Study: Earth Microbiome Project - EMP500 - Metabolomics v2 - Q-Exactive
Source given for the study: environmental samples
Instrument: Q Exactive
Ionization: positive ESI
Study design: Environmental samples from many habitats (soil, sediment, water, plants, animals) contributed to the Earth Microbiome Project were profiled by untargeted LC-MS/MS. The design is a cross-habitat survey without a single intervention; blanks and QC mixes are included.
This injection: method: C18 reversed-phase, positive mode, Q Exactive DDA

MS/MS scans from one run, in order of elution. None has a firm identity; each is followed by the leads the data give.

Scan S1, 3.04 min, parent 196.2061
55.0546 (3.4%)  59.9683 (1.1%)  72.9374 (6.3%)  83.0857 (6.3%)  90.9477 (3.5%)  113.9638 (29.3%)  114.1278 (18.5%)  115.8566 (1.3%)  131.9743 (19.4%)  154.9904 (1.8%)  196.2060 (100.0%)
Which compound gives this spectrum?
Composition C13H26N+; not identified further.

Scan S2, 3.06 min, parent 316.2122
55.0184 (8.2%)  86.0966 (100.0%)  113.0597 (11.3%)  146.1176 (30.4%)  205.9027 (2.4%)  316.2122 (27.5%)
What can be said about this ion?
C16H30NO5+; most likely C16H29NO5 as [M+H]+. No structure assigned. A better scan would help confirm this. (p = 0.84).
Candidates for C16H29NO5 [M+H]+, with the chance of each: CC(C)CC(NC(=O)CCCCCCCCC(=O)O)C(=O)O (in silico), p=0.08; CCC(C)C(NC(=O)CCCCCCCCC(=O)O)C(=O)O (in silico), p=0.04; none of these, p=0.88
Peak formulas, by exact mass: 316.2122: C16H30NO5+ precursor; 146.1176: C7H16NO2+; 113.0597: C6H9O2+; 86.0966: C5H12N+; 55.0184: C3H3O+

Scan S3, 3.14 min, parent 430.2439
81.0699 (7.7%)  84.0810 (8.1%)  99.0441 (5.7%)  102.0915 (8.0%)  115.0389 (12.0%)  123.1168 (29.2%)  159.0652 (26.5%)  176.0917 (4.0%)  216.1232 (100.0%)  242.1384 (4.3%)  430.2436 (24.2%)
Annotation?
[M+H]+ of C21H35NO8, probably COC(=O)CCC(=O)OCCN1C(C)(C)CC(OC(=O)CCC(=O)OC)CC1(C)C. Likely class: Carboxylic acids and derivatives. (p = 0.78).
Candidates for C21H35NO8 [M+H]+, with the chance of each: COC(=O)CCC(=O)OCCN1C(C)(C)CC(OC(=O)CCC(=O)OC)CC1(C)C, p=0.78; none of these, p=0.22
Peak formulas, by exact mass: 430.2436: C21H36NO8+ precursor; 242.1384: C12H20NO4+; 216.1232: C10H18NO4+; 159.0652: C7H11O4+ (piece *CCOC(=O)CCC(=O)OC); 123.1168: C9H15+; 115.0389: C5H7O3+ (piece *C(=O)CCC(=O)OC); 102.0915: C5H12NO+; 99.0441: C5H7O2+; 84.0810: C5H10N+ tetrahydropyridinium (piperidine type); 81.0699: C6H9+

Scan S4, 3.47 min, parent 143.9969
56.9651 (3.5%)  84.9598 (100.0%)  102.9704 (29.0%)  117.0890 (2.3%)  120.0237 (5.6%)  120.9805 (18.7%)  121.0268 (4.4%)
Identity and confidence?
Probably not a sample metabolite as such: calcium adduct ion, CaC4H5N2Na+. (p = 0.80)

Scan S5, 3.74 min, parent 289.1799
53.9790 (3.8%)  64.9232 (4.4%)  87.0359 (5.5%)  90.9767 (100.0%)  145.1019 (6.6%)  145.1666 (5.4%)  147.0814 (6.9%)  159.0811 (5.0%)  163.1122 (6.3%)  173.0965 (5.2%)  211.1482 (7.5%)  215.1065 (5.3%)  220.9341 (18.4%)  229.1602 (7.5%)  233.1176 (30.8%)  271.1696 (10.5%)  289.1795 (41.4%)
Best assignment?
Best ion formula, uncertain: C18H25O3+. Much of the strong signal is not assigned to this ion.

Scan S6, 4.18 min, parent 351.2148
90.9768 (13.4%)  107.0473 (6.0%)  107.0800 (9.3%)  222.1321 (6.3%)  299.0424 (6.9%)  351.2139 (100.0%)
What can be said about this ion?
Best ion formula, uncertain: C18H32NaO5+. A better scan would help confirm this.

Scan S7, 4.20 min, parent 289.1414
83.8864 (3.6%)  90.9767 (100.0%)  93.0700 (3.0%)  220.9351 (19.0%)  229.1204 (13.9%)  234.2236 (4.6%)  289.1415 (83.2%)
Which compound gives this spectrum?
Best ion formula, uncertain: C15H22NaO4+. A better scan would help confirm this. Much of the strong signal is not assigned to this ion.

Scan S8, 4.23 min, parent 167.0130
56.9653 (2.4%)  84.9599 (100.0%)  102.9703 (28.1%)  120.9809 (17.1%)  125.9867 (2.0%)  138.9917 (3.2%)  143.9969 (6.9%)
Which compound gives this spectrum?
Likely inorganic or metal-containing ion. (p = 0.80)
